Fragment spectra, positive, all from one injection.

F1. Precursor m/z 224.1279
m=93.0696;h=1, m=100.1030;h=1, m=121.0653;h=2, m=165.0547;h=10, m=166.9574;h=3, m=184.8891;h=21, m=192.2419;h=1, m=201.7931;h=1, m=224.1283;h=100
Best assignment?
Tentative composition C12H18NO3+. This spectrum alone may not be enough to confirm it. RT = 28 s

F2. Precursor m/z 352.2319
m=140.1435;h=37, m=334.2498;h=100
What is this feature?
Ion formula C16H34NO7+; adduct and structure open. This scan alone may not settle the call. RT = 193 s

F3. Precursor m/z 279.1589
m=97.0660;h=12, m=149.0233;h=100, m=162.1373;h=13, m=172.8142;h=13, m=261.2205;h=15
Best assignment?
Ion C16H23O4+, likely [M+H]+ of C16H22O4; structure open. Likely class: Benzene and substituted derivatives. Confidence 0.74. RT = 131 s.
Ranked candidates for C16H22O4 [M+H]+: Octyl hydrogen phthalate, CCCCCCCCOC(=O)c1ccccc1C(=O)O: 0.26; Diisobutyl phthalate, CC(C)COC(=O)c1ccccc1C(=O)OCC(C)C: 0.04; Dibutyl phthalate, CCCCOC(=O)c1ccccc1C(=O)OCCCC: 0.04; other: 0.66
Fragment ions: 149.0233 = C8H5O3+ loss of C8H18O

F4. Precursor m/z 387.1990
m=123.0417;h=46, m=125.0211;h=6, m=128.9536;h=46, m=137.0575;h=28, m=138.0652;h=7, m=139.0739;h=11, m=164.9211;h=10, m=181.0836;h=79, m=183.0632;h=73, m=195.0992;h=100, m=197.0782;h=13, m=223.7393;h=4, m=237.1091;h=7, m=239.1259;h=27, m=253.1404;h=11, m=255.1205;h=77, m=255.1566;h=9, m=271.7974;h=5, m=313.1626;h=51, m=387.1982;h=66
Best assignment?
Ion C17H32NaO8+, likely [M+Na]+ of C17H32O8; structure open. Confidence 0.85. RT = 202 s.
Fragment ions: 387.1982 = C17H32NaO8+ (precursor); 313.1626 = C14H26NaO6+ loss of C3H6O2; 255.1566 = C12H24NaO4+ loss of C5H8O4; 255.1205 = C11H20NaO5+ loss of C6H12O3; 253.1404 = C12H22NaO4+ loss of C5H10O4; 239.1259 = C11H20NaO4+ loss of C6H12O4; 237.1091 = C11H18NaO4+ loss of C6H14O4; 197.0782 = C8H14NaO4+ loss of C9H18O4; 195.0992 = C9H16NaO3+ loss of C8H16O5; 183.0632 = C7H12NaO4+; 181.0836 = C8H14NaO3+; 139.0739 = C6H12NaO2+; 137.0575 = C6H10NaO2+; 125.0211 = C4H6NaO3+; 123.0417 = C5H8NaO2+

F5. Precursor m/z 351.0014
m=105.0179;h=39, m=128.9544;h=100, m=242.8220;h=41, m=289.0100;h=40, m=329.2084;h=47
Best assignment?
Reads as salt cluster ion (C8H12O8Na5+). This scan alone may not settle the call. Confidence 0.94. RT = 203 s

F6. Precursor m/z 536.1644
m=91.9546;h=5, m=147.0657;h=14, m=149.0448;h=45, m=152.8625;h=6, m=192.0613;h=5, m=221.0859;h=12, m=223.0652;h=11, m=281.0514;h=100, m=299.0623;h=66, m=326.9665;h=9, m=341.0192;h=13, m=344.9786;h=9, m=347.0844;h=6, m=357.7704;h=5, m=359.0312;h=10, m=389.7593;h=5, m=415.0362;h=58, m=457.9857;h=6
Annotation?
By mass alone: 149.0448 C5H9O5+, 147.0657 C6H11O4+. No formula scored well. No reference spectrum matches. RT = 153 s

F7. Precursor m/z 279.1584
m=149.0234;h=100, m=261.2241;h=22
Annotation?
Ion C16H23O4+, likely [M+H]+ of C16H22O4; structure open. Likely class: Benzene and substituted derivatives. This scan alone may not settle the call. Confidence 0.71. RT = 9 s.
Ranked candidates for C16H22O4 [M+H]+: Diisobutyl phthalate, CC(C)COC(=O)c1ccccc1C(=O)OCC(C)C: 0.25; Dibutyl phthalate, CCCCOC(=O)c1ccccc1C(=O)OCCCC: 0.06; Octyl hydrogen phthalate, CCCCCCCCOC(=O)c1ccccc1C(=O)O: 0.05; other: 0.64
Fragment ions: 149.0234 = C8H5O3+ loss of C8H18O

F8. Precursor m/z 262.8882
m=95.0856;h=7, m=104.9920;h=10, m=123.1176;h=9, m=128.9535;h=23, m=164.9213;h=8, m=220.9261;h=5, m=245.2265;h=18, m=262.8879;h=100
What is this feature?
Reads as inorganic or metal-containing ion. This scan alone may not settle the call. Confidence 0.78. RT = 41 s

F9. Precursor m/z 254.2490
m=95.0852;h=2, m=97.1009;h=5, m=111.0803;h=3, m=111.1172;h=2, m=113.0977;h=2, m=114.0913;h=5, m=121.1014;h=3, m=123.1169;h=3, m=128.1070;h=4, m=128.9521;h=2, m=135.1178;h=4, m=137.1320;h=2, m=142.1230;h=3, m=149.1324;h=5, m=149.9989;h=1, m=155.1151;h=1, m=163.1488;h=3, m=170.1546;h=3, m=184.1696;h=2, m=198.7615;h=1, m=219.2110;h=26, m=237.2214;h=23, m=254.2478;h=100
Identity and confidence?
By mass alone: 170.1546 C10H20NO+, 142.1230 C8H16NO+, 137.1320 C10H17+, 128.1070 C7H14NO+, 123.1169 C9H15+, 114.0913 C6H12NO+, 111.1172 C8H15+, 111.0803 C7H11O+, 97.1009 C7H13+, 95.0852 C7H11+. No formula scored well. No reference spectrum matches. RT = 26 s

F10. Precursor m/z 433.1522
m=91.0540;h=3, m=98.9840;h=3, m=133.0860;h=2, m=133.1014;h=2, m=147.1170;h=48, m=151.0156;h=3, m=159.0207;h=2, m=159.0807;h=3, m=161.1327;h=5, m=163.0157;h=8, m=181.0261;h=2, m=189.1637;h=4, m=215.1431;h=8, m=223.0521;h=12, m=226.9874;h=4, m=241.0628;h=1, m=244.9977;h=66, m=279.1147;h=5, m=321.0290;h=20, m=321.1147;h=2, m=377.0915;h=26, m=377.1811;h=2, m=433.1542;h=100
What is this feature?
Losses from the precursor: C4H8 to 377.0915. By mass alone: 161.1327 C12H17+, 147.1170 C11H15+. Formula candidates: C19H31O7P2+, score 0.24. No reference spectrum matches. RT = 183 s

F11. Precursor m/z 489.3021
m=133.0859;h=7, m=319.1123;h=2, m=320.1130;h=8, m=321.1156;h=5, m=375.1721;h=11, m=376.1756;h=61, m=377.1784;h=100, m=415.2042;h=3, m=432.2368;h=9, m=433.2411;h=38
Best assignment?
Losses from the precursor: C4H8 to 433.2411. By mass alone: 133.0859 C6H13O3+. No formula scored well. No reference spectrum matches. RT = 190 s

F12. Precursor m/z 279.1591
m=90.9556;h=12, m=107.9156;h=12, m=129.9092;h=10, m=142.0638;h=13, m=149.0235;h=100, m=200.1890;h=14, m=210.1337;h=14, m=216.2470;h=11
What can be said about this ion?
Ion C16H23O4+, likely [M+H]+ of C16H22O4; structure open. Likely class: Benzene and substituted derivatives. This scan alone may not settle the call. Confidence 0.89. RT = 70 s.
Ranked candidates for C16H22O4 [M+H]+: Dibutyl phthalate, CCCCOC(=O)c1ccccc1C(=O)OCCCC: 0.28; Diisobutyl phthalate, CC(C)COC(=O)c1ccccc1C(=O)OCC(C)C: 0.05; Octyl hydrogen phthalate, CCCCCCCCOC(=O)c1ccccc1C(=O)O: 0.03; other: 0.64
Fragment ions: 149.0235 = C8H5O3+ loss of C8H18O

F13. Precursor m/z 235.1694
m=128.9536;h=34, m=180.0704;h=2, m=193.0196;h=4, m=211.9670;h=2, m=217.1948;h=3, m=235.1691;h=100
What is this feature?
Tentative composition C15H23O2+. This scan alone may not settle the call. RT = 76 s

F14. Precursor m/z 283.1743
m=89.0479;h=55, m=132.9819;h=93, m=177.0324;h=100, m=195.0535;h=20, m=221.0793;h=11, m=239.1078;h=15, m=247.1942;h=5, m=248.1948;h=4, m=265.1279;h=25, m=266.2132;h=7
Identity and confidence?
Ion formula C12H27O7+; adduct and structure open. This scan alone may not settle the call. Much of the strong signal is not assigned to this ion. RT = 188 s

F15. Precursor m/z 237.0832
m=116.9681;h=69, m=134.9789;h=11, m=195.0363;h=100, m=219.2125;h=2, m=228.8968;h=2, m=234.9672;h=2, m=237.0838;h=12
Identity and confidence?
Reads as calcium adduct ion (CaC8H21O3S+). Confidence 0.93. RT = 39 s

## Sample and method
Species: Homo sapiens
Instrument: LTQ Orbitrap Velos
Study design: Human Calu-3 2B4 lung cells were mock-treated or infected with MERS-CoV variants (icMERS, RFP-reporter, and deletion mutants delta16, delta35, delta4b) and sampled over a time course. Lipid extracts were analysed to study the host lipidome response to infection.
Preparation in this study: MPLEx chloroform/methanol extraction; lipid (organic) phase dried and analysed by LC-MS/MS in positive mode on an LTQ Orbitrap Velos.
Sample metadata: time: 12 hours; treatment: mock infection; method: lipidomics, positive mode; material: Calu-3 2B4 cells
Title: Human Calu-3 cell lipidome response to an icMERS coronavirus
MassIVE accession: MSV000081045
